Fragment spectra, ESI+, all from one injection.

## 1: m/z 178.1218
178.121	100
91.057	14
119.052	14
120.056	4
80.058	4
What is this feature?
Best ion formula, uncertain: C11H16NO+. RT 6.2 min.

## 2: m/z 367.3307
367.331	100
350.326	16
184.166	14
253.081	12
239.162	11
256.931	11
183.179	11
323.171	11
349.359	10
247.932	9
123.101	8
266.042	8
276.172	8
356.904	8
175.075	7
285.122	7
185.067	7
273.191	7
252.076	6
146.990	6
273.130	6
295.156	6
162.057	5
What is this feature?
Best ion formula, uncertain: C22H43N2O2+. A better scan would help confirm this. RT 5.1 min.

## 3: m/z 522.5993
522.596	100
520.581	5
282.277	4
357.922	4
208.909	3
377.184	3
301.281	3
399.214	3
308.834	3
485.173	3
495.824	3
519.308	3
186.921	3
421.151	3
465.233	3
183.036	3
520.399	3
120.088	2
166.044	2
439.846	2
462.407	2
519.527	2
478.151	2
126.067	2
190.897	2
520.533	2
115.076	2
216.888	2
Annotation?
Best ion formula, uncertain: C36H76N+. A better scan would help confirm this. RT 8.7 min.

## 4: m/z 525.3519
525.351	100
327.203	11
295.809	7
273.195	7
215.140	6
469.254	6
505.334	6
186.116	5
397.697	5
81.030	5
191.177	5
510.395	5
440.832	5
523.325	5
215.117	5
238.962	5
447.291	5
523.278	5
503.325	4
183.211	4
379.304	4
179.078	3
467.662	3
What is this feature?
Best ion formula, uncertain: C31H50NaO5+. This ion alone may not settle the call. RT 6.8 min.

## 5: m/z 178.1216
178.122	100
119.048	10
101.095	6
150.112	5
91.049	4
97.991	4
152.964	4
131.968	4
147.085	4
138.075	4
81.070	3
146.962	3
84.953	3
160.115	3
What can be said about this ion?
The ion is C11H16NO+. A better scan would help confirm this. RT 3.2 min.

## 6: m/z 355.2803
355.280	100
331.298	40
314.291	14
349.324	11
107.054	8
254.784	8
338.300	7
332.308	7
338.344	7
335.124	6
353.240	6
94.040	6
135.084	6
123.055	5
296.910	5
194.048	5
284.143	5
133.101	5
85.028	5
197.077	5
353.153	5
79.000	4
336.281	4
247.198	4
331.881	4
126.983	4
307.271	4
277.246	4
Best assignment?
Best ion formula, uncertain: C19H40NaO4+. This ion alone may not settle the call. RT 6.7 min.

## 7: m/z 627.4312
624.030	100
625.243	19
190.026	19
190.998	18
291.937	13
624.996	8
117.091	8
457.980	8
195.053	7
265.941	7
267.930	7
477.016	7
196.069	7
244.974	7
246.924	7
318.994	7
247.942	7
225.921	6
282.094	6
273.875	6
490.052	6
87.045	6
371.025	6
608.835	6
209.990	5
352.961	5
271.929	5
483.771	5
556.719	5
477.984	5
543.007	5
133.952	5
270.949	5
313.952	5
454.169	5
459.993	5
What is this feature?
Low-mass fragments fit 117.091 C6H13O2+, 87.045 C4H7O2+. RT 5.6 min.

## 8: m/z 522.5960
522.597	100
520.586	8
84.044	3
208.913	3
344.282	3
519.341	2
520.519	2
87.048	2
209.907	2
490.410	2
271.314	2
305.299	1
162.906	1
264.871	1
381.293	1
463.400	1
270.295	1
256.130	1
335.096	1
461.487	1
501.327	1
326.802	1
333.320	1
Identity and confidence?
Best ion formula, uncertain: C36H76N+. A better scan would help confirm this. RT 9.1 min.

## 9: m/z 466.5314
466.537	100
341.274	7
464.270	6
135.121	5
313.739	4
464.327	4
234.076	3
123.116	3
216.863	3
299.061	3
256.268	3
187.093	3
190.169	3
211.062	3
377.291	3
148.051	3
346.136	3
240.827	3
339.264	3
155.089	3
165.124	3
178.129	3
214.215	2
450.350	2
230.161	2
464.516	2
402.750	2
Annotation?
Best ion formula, uncertain: C32H68N+. A better scan would help confirm this. RT 8.3 min.

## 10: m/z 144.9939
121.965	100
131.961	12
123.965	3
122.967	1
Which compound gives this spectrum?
Reads as inorganic or metal-containing ion. (p = 0.80). RT 10.5 min.

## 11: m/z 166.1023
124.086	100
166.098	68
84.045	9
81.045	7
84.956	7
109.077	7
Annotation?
No confident match or formula. RT 6.9 min.

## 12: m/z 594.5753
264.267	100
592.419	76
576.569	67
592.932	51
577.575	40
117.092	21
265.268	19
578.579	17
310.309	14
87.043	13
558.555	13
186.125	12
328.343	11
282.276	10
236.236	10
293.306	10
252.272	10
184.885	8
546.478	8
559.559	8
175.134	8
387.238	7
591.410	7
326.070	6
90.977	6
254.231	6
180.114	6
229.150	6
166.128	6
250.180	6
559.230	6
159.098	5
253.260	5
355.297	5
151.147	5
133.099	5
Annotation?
Precursor loses 2 H2O to 558.555. Low-mass fragments fit 151.147 C11H19+, 117.092 C6H13O2+, 87.043 C4H7O2+. RT 9.3 min.

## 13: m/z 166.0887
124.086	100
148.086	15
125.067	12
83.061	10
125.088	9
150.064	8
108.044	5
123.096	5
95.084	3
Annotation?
Not annotated. RT 9.5 min.

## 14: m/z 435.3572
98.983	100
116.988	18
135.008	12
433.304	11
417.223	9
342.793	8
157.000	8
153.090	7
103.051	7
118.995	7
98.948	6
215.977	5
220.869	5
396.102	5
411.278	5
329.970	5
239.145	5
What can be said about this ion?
[M+H]+ of C24H51O4P; best candidate, uncertain: Tris(2-ethylhexyl)phosphate, CCCCC(CC)COP(=O)(OCC(CC)CCCC)OCC(CC)CCCC. A better scan would help confirm this. (p = 0.61). RT 7.3 min.
Peaks:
- 98.983 H4O4P+
Chance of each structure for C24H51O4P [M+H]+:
- Tris(2-ethylhexyl)phosphate, CCCCC(CC)COP(=O)(OCC(CC)CCCC)OCC(CC)CCCC 0.61
- dodecyl dihexyl phosphate, CCCCCCCCCCCCOP(=O)(OCCCCCC)OCCCCCC 0.04
- something else 0.35

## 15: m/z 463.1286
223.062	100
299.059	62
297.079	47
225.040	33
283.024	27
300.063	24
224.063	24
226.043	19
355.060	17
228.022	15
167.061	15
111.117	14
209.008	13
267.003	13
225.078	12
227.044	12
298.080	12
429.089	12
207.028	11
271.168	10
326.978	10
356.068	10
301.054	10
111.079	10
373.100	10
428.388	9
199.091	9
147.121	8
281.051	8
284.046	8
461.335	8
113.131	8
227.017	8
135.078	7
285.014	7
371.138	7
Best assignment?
Best ion formula, uncertain: C23H22F3N2O3S+. (p = 0.87). RT 7.0 min.
Peaks:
- 111.117 C8H15+
- 209.008 C7H7F2O3S+
- 225.040 C8H11F2O3S+
- 281.051 C16H7F2N2O+
- 283.024 C13H9F2O3S+
- 373.100 C19H18FN2O3S+ (loss of C4H4F2)
- 429.089 C22H16F3N2O2S+ (loss of CH6O)

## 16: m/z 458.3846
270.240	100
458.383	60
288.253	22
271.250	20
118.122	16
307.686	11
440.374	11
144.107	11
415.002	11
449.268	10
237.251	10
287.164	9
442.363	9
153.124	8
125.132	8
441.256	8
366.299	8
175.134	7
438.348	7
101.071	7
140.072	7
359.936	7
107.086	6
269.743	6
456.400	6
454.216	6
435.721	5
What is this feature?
Best ion formula, uncertain: C26H52NO5+. RT 6.8 min.

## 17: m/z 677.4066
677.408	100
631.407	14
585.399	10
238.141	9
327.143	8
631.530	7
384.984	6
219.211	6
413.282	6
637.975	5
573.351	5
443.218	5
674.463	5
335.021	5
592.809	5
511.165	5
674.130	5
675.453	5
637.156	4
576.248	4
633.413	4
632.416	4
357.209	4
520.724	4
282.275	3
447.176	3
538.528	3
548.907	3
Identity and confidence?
Best ion formula, uncertain: C34H61O13+. A better scan would help confirm this. RT 6.2 min.

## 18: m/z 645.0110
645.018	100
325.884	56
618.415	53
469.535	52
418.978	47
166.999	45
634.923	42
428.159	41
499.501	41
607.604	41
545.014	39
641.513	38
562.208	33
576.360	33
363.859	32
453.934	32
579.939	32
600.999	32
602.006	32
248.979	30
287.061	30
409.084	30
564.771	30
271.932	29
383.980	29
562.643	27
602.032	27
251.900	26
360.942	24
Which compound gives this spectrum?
Reads as inorganic or metal-containing ion. (p = 0.65). RT 3.1 min.

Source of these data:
Sample origin: Homo sapiens
MS platform: maXis impact HD
Preparation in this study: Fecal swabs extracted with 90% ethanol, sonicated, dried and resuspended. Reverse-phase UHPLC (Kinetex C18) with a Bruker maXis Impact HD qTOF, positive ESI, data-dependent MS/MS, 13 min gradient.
Material: stool (fecal swab)
Method: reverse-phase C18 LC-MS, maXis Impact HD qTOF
Extract: 90% ethanol-water
Dataset: American Gut Phase 1 - Metabolomics
